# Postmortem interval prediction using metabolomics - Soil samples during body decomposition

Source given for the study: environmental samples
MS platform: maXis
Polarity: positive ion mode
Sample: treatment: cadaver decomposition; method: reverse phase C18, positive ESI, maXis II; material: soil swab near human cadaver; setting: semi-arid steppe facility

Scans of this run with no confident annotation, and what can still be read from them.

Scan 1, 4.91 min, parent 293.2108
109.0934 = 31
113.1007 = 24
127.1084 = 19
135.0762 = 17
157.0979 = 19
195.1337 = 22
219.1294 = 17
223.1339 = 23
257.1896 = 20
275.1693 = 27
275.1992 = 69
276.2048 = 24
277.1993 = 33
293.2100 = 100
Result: Best ion formula, uncertain: C18H29O3+. Some main peaks are unassigned, so the spectrum may be mixed.

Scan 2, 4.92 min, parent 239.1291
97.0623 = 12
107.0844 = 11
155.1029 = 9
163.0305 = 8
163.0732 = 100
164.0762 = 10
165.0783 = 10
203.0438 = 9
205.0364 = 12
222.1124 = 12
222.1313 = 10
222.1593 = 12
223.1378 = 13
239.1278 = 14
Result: Composition C13H19O4+; not identified further. This scan alone may not settle the call. Some main peaks are unassigned, so the spectrum may be mixed.

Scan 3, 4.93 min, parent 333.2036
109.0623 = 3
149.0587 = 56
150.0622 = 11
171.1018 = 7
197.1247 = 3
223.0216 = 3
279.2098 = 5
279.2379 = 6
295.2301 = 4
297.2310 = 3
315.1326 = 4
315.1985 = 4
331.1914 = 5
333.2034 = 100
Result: Best ion formula, uncertain: C20H29O4+.
Peak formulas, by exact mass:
- 149.0587 C9H9O2+
- 171.1018 C9H15O3+
- 315.1985 C20H27O3+ (H2O lost)
- 333.2034 C20H29O4+ precursor

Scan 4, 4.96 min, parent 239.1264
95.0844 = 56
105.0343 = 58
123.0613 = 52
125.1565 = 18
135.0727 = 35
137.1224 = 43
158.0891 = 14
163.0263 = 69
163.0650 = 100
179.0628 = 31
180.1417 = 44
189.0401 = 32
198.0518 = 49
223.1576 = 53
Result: Composition C13H19O4+; not identified further. This scan alone may not settle the call. Some main peaks are unassigned, so the spectrum may be mixed.

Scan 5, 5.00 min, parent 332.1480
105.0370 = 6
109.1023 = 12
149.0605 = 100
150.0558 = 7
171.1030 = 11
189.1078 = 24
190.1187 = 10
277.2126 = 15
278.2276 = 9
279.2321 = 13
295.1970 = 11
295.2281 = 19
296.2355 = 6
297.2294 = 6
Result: Best ion formula, uncertain: C18H22NO5+.
Peak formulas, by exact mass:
- 109.1023 C8H13+
- 149.0605 C9H9O2+
- 150.0558 C8H8NO2+
- 171.1030 C9H15O3+

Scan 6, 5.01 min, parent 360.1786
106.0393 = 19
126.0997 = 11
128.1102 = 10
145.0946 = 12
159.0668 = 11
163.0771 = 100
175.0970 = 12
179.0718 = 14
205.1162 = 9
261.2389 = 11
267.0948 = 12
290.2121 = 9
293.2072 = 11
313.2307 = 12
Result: Best ion formula, uncertain: C20H26NO5+.
Peak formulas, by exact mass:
- 159.0668 C7H11O4+
- 163.0771 C10H11O2+
- 175.0970 C8H15O4+
- 179.0718 C10H11O3+

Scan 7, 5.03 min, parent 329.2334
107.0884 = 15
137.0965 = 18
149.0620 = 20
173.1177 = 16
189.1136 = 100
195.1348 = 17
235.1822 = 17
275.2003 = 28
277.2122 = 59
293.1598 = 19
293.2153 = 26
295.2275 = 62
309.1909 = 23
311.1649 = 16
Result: Best ion formula, uncertain: C18H33O5+. This ion alone may not settle the call. Some main peaks are unassigned, so the spectrum may be mixed.

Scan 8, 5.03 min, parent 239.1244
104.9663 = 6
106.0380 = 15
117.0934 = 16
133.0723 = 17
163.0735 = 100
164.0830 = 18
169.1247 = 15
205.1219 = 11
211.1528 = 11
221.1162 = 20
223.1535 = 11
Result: Ion C13H19O4+, likely [M+H]+ of C13H18O4; structure open. Class: Benzene and substituted derivatives. This scan alone may not settle the call.
Peak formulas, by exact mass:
- 163.0735 C10H11O2+ (C3H8O2 lost)
- 221.1162 C13H17O3+ (H2O lost)
Possible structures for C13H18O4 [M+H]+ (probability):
- 1-(2-hydroxypropoxy)propan-2-yl benzoate, CC(O)COCC(C)OC(=O)c1ccccc1, p=29%
- 3-(3-hydroxypropoxy)propyl benzoate, O=C(OCCCOCCCO)c1ccccc1, p=10%
- 2-(2-hydroxypropoxy)propyl benzoate, CC(O)COC(C)COC(=O)c1ccccc1, p=5%
- 1-(1-hydroxypropan-2-yloxy)propan-2-yl benzoate, CC(CO)OCC(C)OC(=O)c1ccccc1, p=5%
- 2-(1-hydroxypropan-2-yloxy)propyl benzoate, CC(CO)OC(C)COC(=O)c1ccccc1, p=3%
- something else, p=48%
